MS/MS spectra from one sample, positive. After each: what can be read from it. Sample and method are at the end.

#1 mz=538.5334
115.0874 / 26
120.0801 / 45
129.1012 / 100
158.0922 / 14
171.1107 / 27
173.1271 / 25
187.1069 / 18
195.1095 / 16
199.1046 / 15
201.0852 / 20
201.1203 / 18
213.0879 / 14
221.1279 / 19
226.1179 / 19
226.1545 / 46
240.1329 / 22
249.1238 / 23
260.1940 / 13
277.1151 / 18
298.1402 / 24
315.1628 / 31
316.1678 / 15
Fragments with one fitting formula: 115.0874 C5H11N2O+. Retention 4.4 min.

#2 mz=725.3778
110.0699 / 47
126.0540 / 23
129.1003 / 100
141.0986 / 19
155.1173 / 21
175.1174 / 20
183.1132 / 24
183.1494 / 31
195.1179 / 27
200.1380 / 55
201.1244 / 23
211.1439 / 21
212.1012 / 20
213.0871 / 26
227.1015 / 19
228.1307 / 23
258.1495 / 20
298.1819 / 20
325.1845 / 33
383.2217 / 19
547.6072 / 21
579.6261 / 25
Unassigned. Retention 4.4 min.

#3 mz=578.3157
110.0703 / 19 "C5H8N3+"
120.0803 / 39
129.1019 / 32
141.0645 / 22 "C6H9N2O2+"
141.1015 / 18 "C7H13N2O+"
159.0775 / 51 "C6H11N2O3+"
166.0850 / 65 "C9H12NO2+"
167.0812 / 23 "C8H11N2O2+"
171.1129 / 19 "C8H15N2O2+"
185.0892 / 16
187.0704 / 44 "C7H11N2O4+"
187.1066 / 19 "C8H15N2O3+"
199.1793 / 100 "C11H23N2O+"
200.1826 / 21
226.1545 / 17 "C11H20N3O2+"
227.1753 / 41 "C12H23N2O2+"
231.1125 / 22 "C13H15N2O2+"
244.0912 / 34 "C9H14N3O5+"
277.1162 / 40
284.1957 / 54 "C14H26N3O3+"
300.1532 / 23
413.2303 / 16
Ion formula probably C28H44N5O8+. This spectrum alone may not be enough to confirm it. Confidence 0.59. Retention 4.5 min.

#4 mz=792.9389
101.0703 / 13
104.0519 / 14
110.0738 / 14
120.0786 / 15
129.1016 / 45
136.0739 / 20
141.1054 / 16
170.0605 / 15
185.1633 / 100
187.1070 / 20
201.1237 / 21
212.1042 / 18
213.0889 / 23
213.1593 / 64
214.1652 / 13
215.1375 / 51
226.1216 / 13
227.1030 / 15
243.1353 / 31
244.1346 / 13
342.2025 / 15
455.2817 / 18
Fragments with one fitting formula: 101.0703 C4H9N2O+. Retention 4.6 min.

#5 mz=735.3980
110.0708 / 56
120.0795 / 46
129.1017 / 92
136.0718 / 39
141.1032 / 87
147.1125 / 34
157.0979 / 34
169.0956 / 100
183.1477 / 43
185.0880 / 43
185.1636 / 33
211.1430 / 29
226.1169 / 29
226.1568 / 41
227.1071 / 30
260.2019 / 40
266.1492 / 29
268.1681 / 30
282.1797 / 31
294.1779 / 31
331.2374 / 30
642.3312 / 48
Fragments with one fitting formula: 141.1032 C7H13N2O+. Retention 4.6 min.

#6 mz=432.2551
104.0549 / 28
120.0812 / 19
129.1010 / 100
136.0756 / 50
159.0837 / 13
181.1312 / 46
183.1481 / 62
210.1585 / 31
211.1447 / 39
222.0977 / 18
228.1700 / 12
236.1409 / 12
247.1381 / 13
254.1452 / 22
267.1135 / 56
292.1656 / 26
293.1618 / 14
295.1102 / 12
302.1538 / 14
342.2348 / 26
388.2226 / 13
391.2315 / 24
No annotation. Retention 4.6 min.

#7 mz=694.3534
120.0798 / 44
129.1010 / 100
136.0738 / 40
143.0831 / 38
143.1186 / 37 "C7H15N2O+"
153.0670 / 29 "C7H9N2O2+"
155.0813 / 30 "C7H11N2O2+"
166.0880 / 29
169.1361 / 41
175.1171 / 29
183.1466 / 42
187.1036 / 29
187.1423 / 45
212.1051 / 28
213.0906 / 33 "C14H13O2+"
214.0881 / 28
215.1076 / 29
226.1574 / 40 "C16H20N+"
245.0840 / 31
257.1910 / 34 "C18H25O+"
282.1450 / 28
484.2503 / 48
Likely formula C35H47N7O8 ([M+H]+, ion C35H48N7O8+). This scan alone may not settle the call. Confidence 0.86. Retention 4.7 min.
Possible structures for C35H47N7O8 [M+H]+ (probability): CC(NC(=O)C(NC(=O)CNC(=O)C1CCCN1C(=O)CNC(=O)C(N)Cc1ccccc1)C(C)C)C(=O)NC(Cc1ccccc1)C(=O)O (in silico), p=18%; not listed, p=82%

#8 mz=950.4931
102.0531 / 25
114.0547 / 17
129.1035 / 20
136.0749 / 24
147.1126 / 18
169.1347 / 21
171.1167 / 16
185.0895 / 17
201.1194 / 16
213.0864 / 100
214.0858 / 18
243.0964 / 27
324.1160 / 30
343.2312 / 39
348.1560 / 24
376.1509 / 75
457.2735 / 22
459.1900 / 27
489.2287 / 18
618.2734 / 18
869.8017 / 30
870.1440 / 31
Fragments with one fitting formula: 169.1347 C9H17N2O+, 102.0531 C4H8NO2+. Retention 4.7 min.

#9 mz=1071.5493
136.0722 / 8 "C3H10N3O3+"
201.1199 / 8
216.0948 / 8
230.1045 / 12
248.1599 / 14
251.1202 / 13
279.1130 / 18
282.1474 / 9
330.1808 / 8
366.1472 / 9
391.1782 / 8
428.2509 / 12
446.2599 / 91
447.2652 / 18
461.2187 / 16
495.2013 / 10
575.3144 / 10
576.3148 / 9
593.3293 / 20
594.3265 / 8
680.3552 / 9
1071.5510 / 100 "C51H79N10O13S+ (precursor)"
Ion formula probably C51H79N10O13S+. This scan alone may not settle the call. Confidence 0.69. Retention 4.7 min.
Possible structures for C51H78N10O13S [M+H]+ (probability): CSCCC(N)C(=O)NC(Cc1ccccc1)C(=O)NC(CC(C)C)C(=O)NC(CO)C(=O)NC(Cc1ccccc1)C(=O)N1CCCC1C(=O)NC(C(=O)NC(C(=O)NC(CCCCN)C(=O)O)C(C)O)C(C)O, p=10%; not listed, p=90%

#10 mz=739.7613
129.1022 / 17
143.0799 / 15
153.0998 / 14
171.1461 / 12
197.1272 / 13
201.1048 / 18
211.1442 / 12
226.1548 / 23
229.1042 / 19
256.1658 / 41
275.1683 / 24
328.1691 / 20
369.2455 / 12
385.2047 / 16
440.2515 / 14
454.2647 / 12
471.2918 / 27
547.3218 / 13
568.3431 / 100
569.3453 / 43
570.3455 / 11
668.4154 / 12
Unassigned. Retention 4.7 min.

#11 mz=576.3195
110.0716 / 100 "C5H8N3+"
120.0800 / 41
129.1005 / 55
141.1003 / 33
169.0951 / 47
173.1257 / 18
181.1076 / 21
185.1646 / 55 "C10H21N2O+"
187.1440 / 27 "C9H19N2O2+"
201.1222 / 28 "C9H17N2O3+"
209.1022 / 51
213.0858 / 19 "C9H13N2O4+"
213.1590 / 18 "C11H21N2O2+"
215.1363 / 26
220.1098 / 20
237.1346 / 26
262.1370 / 18 "C10H20N3O5+"
280.1384 / 31
286.1707 / 19 "C8H24N5O6+"
298.1379 / 22
466.2743 / 25 "C20H40N3O9+"
494.2685 / 31 "C21H40N3O10+ loss of C4H6N2"
Ion formula probably C25H46N5O10+. This spectrum alone may not be enough to confirm it. Confidence 0.73. Retention 4.7 min.
Possible structures for C25H45N5O10 [M+H]+ (probability): MFO-1, CC(=O)N(O)CCCCCNC(=O)CCC(=O)N(O)CCCCCNC(=O)CCC(=O)N(O)CCCCC(=O)O, p=39%; not listed, p=61%

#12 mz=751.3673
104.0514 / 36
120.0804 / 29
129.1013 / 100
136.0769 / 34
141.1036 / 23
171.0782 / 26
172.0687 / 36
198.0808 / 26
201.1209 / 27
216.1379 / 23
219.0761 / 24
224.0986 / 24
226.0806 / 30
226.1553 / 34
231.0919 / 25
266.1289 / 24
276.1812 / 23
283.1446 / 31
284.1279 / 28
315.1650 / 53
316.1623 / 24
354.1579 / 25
Fragments with one fitting formula: 141.1036 C7H13N2O+. Retention 4.9 min.

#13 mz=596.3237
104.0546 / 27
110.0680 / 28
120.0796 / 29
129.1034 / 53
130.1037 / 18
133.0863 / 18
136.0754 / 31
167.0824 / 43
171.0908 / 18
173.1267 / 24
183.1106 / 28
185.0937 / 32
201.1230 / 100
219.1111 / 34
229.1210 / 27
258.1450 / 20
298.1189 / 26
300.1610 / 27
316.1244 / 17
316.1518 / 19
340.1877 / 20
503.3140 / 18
No confident match or formula. Retention 5.0 min.

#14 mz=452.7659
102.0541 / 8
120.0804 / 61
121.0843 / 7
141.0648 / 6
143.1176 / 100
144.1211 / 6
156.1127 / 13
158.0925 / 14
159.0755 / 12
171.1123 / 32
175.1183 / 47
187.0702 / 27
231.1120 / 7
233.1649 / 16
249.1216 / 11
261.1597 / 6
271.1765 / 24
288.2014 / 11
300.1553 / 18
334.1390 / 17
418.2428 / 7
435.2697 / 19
Fragments with one fitting formula: 102.0541 C4H8NO2+. Retention 5.0 min.

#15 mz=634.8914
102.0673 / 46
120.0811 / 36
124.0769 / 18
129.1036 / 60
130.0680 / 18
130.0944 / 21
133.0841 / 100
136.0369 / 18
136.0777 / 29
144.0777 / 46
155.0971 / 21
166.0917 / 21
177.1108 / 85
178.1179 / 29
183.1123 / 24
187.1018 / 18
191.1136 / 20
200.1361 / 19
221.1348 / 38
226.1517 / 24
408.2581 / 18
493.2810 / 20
Fragments with one fitting formula: 124.0769 C7H10NO+. Retention 5.1 min.

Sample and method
Source: Homo sapiens
Instrument: maXis
Study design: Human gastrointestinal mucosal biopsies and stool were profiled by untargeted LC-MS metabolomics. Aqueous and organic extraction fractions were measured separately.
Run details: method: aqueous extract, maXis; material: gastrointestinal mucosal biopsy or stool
Study: Human dataset
